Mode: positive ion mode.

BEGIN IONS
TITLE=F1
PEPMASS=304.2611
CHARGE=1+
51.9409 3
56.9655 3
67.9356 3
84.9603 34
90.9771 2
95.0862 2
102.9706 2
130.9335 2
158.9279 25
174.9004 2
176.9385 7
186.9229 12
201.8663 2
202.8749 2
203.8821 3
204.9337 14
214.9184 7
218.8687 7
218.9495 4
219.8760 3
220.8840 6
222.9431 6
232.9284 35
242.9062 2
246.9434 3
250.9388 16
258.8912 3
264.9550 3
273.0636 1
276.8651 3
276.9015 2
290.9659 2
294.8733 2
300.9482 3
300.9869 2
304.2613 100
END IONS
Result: Tentative composition C18H35NNaO+. This ion alone may not settle the call. Some main peaks are unassigned, so the spectrum may be mixed. It comes off at 709 s. CE 40.

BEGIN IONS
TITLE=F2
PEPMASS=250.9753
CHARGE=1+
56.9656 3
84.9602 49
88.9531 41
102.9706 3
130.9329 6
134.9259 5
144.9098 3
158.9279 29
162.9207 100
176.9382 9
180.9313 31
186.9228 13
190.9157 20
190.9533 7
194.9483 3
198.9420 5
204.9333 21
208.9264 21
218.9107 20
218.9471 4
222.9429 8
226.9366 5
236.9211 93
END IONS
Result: Reads as inorganic or metal-containing ion. (p = 0.80) The spectrum may be mixed. It comes off at 709 s. CE 40.

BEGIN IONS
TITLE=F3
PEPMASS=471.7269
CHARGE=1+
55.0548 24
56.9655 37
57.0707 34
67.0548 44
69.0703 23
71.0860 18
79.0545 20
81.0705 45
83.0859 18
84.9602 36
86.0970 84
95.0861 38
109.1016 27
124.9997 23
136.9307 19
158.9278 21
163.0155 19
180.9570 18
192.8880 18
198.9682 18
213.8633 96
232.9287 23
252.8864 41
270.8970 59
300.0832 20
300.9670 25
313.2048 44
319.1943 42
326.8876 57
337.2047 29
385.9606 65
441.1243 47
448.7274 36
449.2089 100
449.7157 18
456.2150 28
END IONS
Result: Fragments with one fitting formula: 109.1016 C8H13+, 95.0861 C7H11+, 86.0970 C5H12N+, 83.0859 C6H11+, 81.0705 C6H9+, 79.0545 C6H7+, 71.0860 C5H11+, 69.0703 C5H9+, 67.0548 C5H7+, 57.0707 C4H9+, 55.0548 C4H7+. Formula: undetermined. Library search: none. The spectrum may be mixed. It comes off at 710 s. CE 40.

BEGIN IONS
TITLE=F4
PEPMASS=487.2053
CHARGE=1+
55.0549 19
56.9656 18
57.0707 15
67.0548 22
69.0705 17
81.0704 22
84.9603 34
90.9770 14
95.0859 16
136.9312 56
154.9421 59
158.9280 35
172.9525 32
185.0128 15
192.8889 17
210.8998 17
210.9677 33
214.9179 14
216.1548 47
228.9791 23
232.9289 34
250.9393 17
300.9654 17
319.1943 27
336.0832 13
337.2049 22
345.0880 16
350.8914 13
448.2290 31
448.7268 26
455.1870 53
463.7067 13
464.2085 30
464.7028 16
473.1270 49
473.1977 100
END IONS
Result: Fragments with one fitting formula: 95.0859 C7H11+, 81.0704 C6H9+, 69.0705 C5H9+, 67.0548 C5H7+, 57.0707 C4H9+, 55.0549 C4H7+. Formula: undetermined. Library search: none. It comes off at 710 s. CE 40.

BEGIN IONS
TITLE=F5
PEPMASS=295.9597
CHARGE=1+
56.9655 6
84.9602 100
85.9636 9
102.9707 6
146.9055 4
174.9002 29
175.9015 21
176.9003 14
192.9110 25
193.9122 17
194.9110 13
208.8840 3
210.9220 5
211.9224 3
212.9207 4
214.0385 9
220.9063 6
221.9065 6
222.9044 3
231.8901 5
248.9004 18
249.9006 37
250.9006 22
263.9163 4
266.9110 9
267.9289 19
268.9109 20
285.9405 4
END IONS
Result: Reads as inorganic or metal-containing ion. (p = 0.80) The spectrum may be mixed. It comes off at 710 s. CE 40.

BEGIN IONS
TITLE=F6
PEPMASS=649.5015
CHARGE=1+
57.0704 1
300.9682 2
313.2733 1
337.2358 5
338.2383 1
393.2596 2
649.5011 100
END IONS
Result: Tentative composition C37H70NaO7+. It comes off at 710 s. CE 40.
Peak assignments: 649.5011: C37H70NaO7+ (precursor); 337.2358: C18H34NaO4+; 313.2733: C19H37O3+; 57.0704: C4H9+

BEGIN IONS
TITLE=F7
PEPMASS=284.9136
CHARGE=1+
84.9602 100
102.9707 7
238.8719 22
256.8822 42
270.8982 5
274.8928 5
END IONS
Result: Reads as inorganic or metal-containing ion. (p = 0.80). It comes off at 710 s. CE 40.

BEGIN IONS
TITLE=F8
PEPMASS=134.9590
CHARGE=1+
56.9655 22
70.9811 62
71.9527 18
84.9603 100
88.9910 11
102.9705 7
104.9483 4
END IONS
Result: Reads as inorganic or metal-containing ion. (p = 0.80) The spectrum may be mixed. It comes off at 710 s. CE 40.

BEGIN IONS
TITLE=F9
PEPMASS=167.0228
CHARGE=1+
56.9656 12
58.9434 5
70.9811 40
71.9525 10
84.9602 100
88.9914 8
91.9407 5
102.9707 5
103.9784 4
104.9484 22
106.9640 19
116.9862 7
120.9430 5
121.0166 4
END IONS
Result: Reads as inorganic or metal-containing ion. (p = 0.80). It comes off at 711 s. CE 40.

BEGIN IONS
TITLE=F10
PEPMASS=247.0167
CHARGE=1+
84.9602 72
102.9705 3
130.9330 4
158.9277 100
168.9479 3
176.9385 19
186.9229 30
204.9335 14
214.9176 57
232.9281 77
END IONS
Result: Reads as inorganic or metal-containing ion. (p = 0.80) The spectrum may be mixed. It comes off at 711 s. CE 40.

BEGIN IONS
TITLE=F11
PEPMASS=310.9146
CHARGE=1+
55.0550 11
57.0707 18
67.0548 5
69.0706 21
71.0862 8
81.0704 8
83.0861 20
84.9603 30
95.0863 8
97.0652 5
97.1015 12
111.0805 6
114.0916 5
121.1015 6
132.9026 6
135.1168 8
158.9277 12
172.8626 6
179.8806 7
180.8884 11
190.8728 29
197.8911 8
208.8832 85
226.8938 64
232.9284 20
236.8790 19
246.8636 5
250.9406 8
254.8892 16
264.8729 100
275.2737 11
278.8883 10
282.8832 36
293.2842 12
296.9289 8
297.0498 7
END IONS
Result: Reads as inorganic or metal-containing ion. (p = 0.80) The spectrum may be mixed. It comes off at 711 s. CE 40.

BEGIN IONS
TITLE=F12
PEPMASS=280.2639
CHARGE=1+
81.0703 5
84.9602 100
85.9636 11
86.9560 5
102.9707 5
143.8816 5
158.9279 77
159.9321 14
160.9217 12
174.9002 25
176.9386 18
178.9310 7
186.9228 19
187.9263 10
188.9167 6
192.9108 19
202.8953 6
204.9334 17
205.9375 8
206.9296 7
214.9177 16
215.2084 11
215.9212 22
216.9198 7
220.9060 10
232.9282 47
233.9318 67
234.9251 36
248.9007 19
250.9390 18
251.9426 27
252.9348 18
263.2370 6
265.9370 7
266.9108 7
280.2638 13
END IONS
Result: Reads as inorganic or metal-containing ion. (p = 0.80) The spectrum may be mixed. It comes off at 711 s. CE 40.

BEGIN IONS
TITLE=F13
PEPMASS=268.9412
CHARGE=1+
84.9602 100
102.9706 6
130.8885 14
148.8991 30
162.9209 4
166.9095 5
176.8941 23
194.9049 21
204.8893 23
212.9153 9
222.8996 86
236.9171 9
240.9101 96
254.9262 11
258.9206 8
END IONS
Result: Reads as inorganic or metal-containing ion. (p = 0.80). It comes off at 711 s. CE 40.

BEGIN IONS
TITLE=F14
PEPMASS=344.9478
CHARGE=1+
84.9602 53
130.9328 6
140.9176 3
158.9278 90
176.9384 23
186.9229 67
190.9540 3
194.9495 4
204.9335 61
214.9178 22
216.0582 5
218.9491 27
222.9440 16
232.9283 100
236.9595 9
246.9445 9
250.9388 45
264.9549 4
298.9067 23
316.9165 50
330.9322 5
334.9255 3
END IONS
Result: Reads as inorganic or metal-containing ion. (p = 0.80) The spectrum may be mixed. It comes off at 711 s. CE 40.

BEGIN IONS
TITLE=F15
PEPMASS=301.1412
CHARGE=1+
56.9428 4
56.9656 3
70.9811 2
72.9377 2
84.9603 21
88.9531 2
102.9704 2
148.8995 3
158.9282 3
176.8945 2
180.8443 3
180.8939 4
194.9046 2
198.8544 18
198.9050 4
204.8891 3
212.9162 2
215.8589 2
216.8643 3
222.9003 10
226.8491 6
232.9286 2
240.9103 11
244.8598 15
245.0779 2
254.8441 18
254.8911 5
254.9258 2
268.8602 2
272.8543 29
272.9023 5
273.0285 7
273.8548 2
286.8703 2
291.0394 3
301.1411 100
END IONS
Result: Tentative composition C16H22NaO4+. The call may need more than this one scan. It comes off at 711 s. CE 40.

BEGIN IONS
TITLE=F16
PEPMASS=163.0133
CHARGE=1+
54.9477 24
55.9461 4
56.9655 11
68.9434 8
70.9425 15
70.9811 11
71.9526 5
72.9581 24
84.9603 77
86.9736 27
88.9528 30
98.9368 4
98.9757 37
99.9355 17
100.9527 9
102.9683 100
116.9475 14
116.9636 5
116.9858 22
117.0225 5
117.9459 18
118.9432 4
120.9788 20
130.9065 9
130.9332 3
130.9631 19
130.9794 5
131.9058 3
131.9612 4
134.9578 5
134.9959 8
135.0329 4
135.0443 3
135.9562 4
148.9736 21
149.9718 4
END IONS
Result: Reads as inorganic or metal-containing ion. (p = 0.80) The spectrum may be mixed. It comes off at 711 s. CE 40.

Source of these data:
Source: Triticum aestivum
Acquired on: Thermo Q Exactive HF-X Orbitrap
Extract: 80% methanol
Method: positive polarity, C18
Material: grain
Strain: Zhengmai 7698
This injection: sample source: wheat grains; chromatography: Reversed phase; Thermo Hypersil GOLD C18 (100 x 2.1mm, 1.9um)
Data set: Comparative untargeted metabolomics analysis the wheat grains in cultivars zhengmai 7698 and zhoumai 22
